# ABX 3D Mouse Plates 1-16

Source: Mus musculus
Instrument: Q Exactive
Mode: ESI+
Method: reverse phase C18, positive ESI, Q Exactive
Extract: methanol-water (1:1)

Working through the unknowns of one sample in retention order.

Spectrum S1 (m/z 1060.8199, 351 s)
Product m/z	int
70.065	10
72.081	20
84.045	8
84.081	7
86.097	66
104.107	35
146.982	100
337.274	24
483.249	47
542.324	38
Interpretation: Small ions: 104.107 C5H14NO+, 86.097 C5H12N+, 84.081 C5H10N+, 84.045 C4H6NO+, 72.081 C4H10N+, 70.065 C4H8N+. Possible markers: 104.107 (choline), 86.097 (leucine or isoleucine immonium).

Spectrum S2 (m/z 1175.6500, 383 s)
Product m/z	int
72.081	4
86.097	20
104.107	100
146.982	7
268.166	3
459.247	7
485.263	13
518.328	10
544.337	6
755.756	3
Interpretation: Small ions: 104.107 C5H14NO+, 86.097 C5H12N+. Possible markers: 104.107 (choline), 86.097 (leucine or isoleucine immonium).

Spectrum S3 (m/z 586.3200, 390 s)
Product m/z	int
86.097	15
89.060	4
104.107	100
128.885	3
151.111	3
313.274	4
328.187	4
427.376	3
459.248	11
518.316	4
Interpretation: Small ions: 104.107 C5H14NO+, 86.097 C5H12N+. Possible markers: 104.107 (choline).

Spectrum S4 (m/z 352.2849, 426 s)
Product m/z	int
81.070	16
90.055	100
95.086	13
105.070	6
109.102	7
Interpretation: Likely the lipid FA 18:2 amide of alanine (C21H37NO3, [M+H]+).
Annotated peaks: 81.070 C6H9+ | 90.055 C3H8NO2+ | 95.086 C7H11+ | 105.070 C8H9+ | 109.102 C8H13+

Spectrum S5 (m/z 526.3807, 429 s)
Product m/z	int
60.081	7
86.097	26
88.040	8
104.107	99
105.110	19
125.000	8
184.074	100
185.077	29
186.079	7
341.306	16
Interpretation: Small ions: 104.107 C5H14NO+, 88.040 C3H6NO2+, 86.097 C5H12N+, 60.081 C3H10N+. Possible markers: 104.107 (choline).

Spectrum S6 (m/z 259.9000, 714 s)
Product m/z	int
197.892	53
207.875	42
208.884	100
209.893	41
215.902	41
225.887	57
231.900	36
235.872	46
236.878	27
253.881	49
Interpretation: Likely inorganic or metal-containing ion.

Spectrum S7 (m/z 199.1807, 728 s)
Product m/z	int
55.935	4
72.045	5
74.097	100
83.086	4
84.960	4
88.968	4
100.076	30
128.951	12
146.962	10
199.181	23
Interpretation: Likely formula C11H22N2O ([M+H]+, ion C11H23N2O+). Likely class: Organic carbonic acids and derivatives. A better scan would help confirm this.
Annotated peaks: 72.045 C3H6NO+ | 74.097 C4H12N+ | 83.086 C6H11+ | 100.076 C5H10NO+ (loss of C6H13N) | 199.181 C11H23N2O+ (precursor)
Possible structures for C11H22N2O [M+H]+ (probability): 3-cyclohexyl-1,1-diethylurea, CCN(CC)C(=O)NC1CCCCC1 (41%) | not listed (59%)
